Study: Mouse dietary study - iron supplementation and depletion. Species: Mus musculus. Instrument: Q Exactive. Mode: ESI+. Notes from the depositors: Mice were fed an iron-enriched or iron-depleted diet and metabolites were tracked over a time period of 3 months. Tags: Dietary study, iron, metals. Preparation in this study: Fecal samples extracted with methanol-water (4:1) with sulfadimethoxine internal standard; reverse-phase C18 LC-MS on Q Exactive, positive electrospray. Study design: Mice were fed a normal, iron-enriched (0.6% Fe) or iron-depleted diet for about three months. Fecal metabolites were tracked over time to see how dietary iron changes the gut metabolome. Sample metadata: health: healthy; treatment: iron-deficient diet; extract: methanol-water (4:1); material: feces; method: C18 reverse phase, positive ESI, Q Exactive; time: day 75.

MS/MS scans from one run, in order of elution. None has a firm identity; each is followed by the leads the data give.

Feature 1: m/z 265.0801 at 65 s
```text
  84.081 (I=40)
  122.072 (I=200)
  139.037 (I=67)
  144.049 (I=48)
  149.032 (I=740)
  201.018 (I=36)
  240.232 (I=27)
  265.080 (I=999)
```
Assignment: Likely Thymidine, Cc1cn(C2CC(O)C(CO)O2)c(=O)[nH]c1=O (C10H14N2O5, [M+Na]+).
Chance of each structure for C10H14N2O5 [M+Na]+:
77% Thymidine, Cc1cn(C2CC(O)C(CO)O2)c(=O)[nH]c1=O
23% something else
Annotated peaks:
84.081 = C5H10N+
139.037 = C5H8NaO3+
149.032 = C5H6N2NaO2+
265.080 = C10H14N2NaO5+ (precursor)

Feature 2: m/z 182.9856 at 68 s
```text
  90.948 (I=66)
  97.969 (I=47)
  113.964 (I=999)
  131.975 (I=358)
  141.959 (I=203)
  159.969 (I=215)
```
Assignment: Likely inorganic or metal-containing ion.

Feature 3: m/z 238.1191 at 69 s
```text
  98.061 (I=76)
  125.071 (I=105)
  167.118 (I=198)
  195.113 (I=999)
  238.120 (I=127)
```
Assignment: Losses from the precursor: HNCO to 195.113. Candidate ion formulas, none certain: C11H16N3O3+ (score 0.88, explains 76%). If right, neutral C11H15N3O3, [M+H]+. If C11H16N3O3+: main product ions: 195.113 C10H15N2O2+, 167.118 C9H15N2O+, 125.071 C6H9N2O+, 98.061 C5H8NO+. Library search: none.

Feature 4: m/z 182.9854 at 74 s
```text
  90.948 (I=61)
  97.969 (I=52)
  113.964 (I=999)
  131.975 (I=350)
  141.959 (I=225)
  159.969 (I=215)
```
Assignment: Likely inorganic or metal-containing ion.

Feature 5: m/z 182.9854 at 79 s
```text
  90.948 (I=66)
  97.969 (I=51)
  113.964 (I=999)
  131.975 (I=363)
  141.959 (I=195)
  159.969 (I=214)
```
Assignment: Likely inorganic or metal-containing ion.

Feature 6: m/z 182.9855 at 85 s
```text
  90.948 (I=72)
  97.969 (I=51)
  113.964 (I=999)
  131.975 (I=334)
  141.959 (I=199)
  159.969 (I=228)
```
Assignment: Likely inorganic or metal-containing ion.

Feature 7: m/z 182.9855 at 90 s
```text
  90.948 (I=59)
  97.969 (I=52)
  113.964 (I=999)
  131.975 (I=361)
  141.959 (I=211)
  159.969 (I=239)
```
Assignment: Likely inorganic or metal-containing ion.

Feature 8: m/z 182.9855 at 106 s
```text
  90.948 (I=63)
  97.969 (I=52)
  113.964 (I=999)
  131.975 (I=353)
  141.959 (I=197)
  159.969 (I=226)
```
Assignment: Likely inorganic or metal-containing ion.

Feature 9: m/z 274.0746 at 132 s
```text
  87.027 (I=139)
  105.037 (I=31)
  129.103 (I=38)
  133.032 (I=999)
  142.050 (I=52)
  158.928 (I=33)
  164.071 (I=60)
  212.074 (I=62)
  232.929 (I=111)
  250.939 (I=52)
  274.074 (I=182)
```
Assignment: Ion formula probably C11H16NO5S+.
Annotated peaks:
87.027 = C4H7S+
133.032 = C5H9O2S+
142.050 = C6H8NO3+
164.071 = C9H10NO2+
212.074 = C10H14NO2S+ (loss of CH2O3)
274.074 = C11H16NO5S+ (precursor)

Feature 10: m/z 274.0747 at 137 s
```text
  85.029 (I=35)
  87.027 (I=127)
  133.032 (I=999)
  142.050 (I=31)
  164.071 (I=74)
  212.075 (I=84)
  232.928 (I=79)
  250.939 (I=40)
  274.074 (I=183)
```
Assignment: Ion formula probably C11H16NO5S+.
Annotated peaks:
87.027 = C4H7S+
133.032 = C5H9O2S+
164.071 = C9H10NO2+
212.075 = C10H14NO2S+ (loss of CH2O3)
274.074 = C11H16NO5S+ (precursor)

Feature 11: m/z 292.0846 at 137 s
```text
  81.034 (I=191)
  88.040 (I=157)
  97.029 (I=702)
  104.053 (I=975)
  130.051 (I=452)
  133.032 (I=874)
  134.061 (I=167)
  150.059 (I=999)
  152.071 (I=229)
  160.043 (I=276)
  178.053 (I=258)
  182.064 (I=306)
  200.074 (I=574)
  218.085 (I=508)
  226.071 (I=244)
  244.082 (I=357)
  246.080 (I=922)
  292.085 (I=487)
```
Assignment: Likely formula C11H17NO6S ([M+H]+, ion C11H18NO6S+). Class: Carboxylic acids and derivatives.
Chance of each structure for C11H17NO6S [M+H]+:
10% CSCCC(NC(=O)C(=O)CCCC(=O)O)C(=O)O (in silico)
8% CSCCC(NC(=O)CCCC(=O)C(=O)O)C(=O)O (in silico)
82% something else
Annotated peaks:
81.034 = C5H5O+
88.040 = C3H6NO2+
97.029 = C5H5O2+
104.053 = C4H10NS+
130.051 = C5H8NO3+
133.032 = C5H9O2S+
134.061 = C8H8NO+
150.059 = C5H12NO2S+
152.071 = C8H10NO2+
160.043 = C6H10NO2S+
178.053 = C6H12NO3S+
182.064 = C9H12NOS+
200.074 = C9H14NO2S+ (loss of C2H4O4)
218.085 = C9H16NO3S+ (loss of C2H2O3)
226.071 = C10H12NO5+ (loss of CH6OS)
244.082 = C10H14NO6+ (loss of CH4S)
246.080 = C10H16NO4S+ (loss of CH2O2)
292.085 = C11H18NO6S+ (precursor)

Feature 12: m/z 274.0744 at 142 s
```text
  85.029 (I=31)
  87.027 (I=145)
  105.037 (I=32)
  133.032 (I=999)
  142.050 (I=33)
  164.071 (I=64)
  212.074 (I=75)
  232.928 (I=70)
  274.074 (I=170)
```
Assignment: Ion formula probably C11H16NO5S+. Class: Carboxylic acids and derivatives.
Annotated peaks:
87.027 = C4H7S+
133.032 = C5H9O2S+
164.071 = C9H10NO2+
212.074 = C10H14NO2S+ (loss of CH2O3)
274.074 = C11H16NO5S+ (precursor)

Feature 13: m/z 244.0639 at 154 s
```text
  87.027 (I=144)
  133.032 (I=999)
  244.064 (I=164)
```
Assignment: Candidate ion formulas, none certain: C10H14NO4S+ (score 0.89, explains 91%). If right, neutral C10H13NO4S, [M+H]+. If C10H14NO4S+: fragment formulas: 133.032 C5H9O2S+, 87.027 C4H7S+. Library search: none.

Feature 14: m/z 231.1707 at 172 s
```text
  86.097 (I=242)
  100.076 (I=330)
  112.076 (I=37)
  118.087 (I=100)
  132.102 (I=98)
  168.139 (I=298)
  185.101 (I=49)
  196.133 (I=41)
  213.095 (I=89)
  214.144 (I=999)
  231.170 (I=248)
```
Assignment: [M+H]+ of C11H22N2O3; a weak lead is 2-(5-aminopentanoylamino)-4-methylpentanoic acid, CC(C)CC(NC(=O)CCCCN)C(=O)O or something close to it.
Chance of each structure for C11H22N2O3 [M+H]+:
64% 2-(5-aminopentanoylamino)-4-methylpentanoic acid, CC(C)CC(NC(=O)CCCCN)C(=O)O
36% something else
Annotated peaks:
86.097 = C5H12N+
100.076 = C5H10NO+
118.087 = C5H12NO2+
132.102 = C6H14NO2+ (loss of C5H9NO)
168.139 = C10H18NO+ (loss of CH5NO2)
196.133 = C11H18NO2+ (loss of H2O + NH3)
214.144 = C11H20NO3+ (loss of NH3)
231.170 = C11H23N2O3+ (precursor)

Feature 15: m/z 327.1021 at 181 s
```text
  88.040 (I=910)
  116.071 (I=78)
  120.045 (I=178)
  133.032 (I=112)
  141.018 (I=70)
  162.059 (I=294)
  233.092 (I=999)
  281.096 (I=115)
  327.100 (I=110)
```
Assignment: Likely formula C14H18N2O5S ([M+H]+, ion C14H19N2O5S+).
Annotated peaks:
88.040 = C3H6NO2+
116.071 = C5H10NO2+
120.045 = C7H6NO+
133.032 = C5H9O2S+
141.018 = C6H5O4+
162.059 = C6H12NO2S+
233.092 = C12H13N2O3+ (loss of C2H6O2S)
281.096 = C13H17N2O3S+ (loss of CH2O2)
327.100 = C14H19N2O5S+ (precursor)

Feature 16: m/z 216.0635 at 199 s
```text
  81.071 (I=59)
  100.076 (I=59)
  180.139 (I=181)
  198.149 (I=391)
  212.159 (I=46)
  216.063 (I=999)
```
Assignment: Small ions: 81.071 C6H9+. Formula: undetermined. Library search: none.

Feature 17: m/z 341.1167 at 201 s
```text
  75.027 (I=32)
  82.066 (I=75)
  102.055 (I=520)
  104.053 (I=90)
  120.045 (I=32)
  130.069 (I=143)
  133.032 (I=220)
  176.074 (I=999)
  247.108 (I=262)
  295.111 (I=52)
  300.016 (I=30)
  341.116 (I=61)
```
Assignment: Ion formula probably C15H21N2O5S+.
Annotated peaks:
82.066 = C5H8N+
102.055 = C4H8NO2+
104.053 = C4H10NS+
130.069 = C6H12NS+
133.032 = C5H9O2S+
176.074 = C7H14NO2S+
247.108 = C13H15N2O3+ (loss of C2H6O2S)
295.111 = C14H19N2O3S+ (loss of CH2O2)
341.116 = C15H21N2O5S+ (precursor)

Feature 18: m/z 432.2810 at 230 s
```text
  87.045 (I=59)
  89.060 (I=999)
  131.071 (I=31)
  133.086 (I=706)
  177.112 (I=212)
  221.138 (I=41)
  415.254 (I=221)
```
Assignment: Likely Nonaethylene glycol, OCCOCCOCCOCCOCCOCCOCCOCCOCCO (C18H38O10, [M+NH4]+).
Chance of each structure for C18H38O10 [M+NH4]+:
88% Nonaethylene glycol, OCCOCCOCCOCCOCCOCCOCCOCCOCCO
12% something else
Annotated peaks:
87.045 = C4H7O2+
89.060 = C4H9O2+ from *CCOCCO
133.086 = C6H13O3+ from *CCOCCOCCO
177.112 = C8H17O4+ from *CCOCCOCCOCCO
221.138 = C10H21O5+ from *CCOCCOCCOCCOCCO
415.254 = C18H39O10+ (loss of NH3)

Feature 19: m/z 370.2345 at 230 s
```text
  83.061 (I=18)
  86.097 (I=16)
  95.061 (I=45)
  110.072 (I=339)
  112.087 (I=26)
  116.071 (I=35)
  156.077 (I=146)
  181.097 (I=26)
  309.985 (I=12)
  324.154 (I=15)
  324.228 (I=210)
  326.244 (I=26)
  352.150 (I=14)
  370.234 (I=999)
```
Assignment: Ion formula probably C18H32N3O5+. Class: Carboxylic acids and derivatives.
Annotated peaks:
83.061 = C4H7N2+
86.097 = C5H12N+
95.061 = C5H7N2+
110.072 = C5H8N3+
112.087 = C5H10N3+
116.071 = C5H10NO2+
156.077 = C6H10N3O2+
181.097 = C9H13N2O2+
324.228 = C17H30N3O3+ (loss of CH2O2)
326.244 = C17H32N3O3+ (loss of CO2)
370.234 = C18H32N3O5+ (precursor)

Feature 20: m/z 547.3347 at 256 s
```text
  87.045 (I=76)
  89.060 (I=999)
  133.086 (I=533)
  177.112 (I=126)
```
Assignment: Likely dodecaethylene glycol, OCCOCCOCCOCCOCCOCCOCCOCCOCCOCCOCCOCCO (C24H50O13, [M+H]+).
Chance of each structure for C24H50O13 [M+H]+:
84% dodecaethylene glycol, OCCOCCOCCOCCOCCOCCOCCOCCOCCOCCOCCOCCO
16% something else
Annotated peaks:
87.045 = C4H7O2+
89.060 = C4H9O2+ from *CCOCCO
133.086 = C6H13O3+ from *CCOCCOCCO
177.112 = C8H17O4+ from *CCOCCOCCOCCO

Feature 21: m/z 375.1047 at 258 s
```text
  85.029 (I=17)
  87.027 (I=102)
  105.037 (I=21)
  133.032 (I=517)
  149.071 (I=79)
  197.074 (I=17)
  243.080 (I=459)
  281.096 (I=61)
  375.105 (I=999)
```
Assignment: Candidate ion formulas, none certain: C15H23N2O5S2+ (score 0.72, explains 97%). If right, neutral C15H22N2O5S2, [M+H]+. If C15H23N2O5S2+: peaks explained: 281.096 C13H17N2O3S+, 243.080 C10H15N2O3S+, 149.071 C8H9N2O+, 133.032 C5H9O2S+, 105.037 C4H9OS+, 87.027 C4H7S+. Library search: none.

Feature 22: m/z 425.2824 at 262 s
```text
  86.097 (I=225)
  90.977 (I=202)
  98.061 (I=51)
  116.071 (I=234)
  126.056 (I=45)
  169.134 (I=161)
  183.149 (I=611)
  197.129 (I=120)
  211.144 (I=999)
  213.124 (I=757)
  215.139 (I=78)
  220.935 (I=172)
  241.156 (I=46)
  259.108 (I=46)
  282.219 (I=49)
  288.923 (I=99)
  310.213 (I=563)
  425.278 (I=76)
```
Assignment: Small ions: 169.134 C9H17N2O+, 116.071 C5H10NO2+, 86.097 C5H12N+. Commonly read as 86.097 (leucine or isoleucine immonium), though other structures fit. Formula: undetermined. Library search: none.

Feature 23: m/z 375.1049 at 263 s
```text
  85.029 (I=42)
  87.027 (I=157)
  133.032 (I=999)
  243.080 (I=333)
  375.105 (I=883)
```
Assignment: Candidate ion formulas, none certain: C15H23N2O5S2+ (score 0.67, explains 97%). If right, neutral C15H22N2O5S2, [M+H]+. If C15H23N2O5S2+: assigned ions: 243.080 C10H15N2O3S+, 133.032 C5H9O2S+, 87.027 C4H7S+, 85.029 C4H5O2+. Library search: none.

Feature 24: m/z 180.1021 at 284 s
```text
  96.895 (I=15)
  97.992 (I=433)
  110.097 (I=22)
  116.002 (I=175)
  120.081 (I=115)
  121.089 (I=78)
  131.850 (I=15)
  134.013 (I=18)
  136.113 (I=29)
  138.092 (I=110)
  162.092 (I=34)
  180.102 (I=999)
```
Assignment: Ion formula probably C10H14NO2+.

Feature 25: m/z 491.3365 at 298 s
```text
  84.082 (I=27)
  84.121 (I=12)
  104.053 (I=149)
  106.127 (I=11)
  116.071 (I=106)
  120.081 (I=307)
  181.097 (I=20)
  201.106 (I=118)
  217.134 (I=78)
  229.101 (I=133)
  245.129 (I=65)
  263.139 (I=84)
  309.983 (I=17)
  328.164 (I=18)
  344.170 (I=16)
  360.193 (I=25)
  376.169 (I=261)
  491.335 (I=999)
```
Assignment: Small ions: 120.081 C8H10N+, 116.071 C5H10NO2+, 84.082 C5H10N+. Commonly read as 120.081 (phenylalanine immonium), though other structures fit. Formula: undetermined. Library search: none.
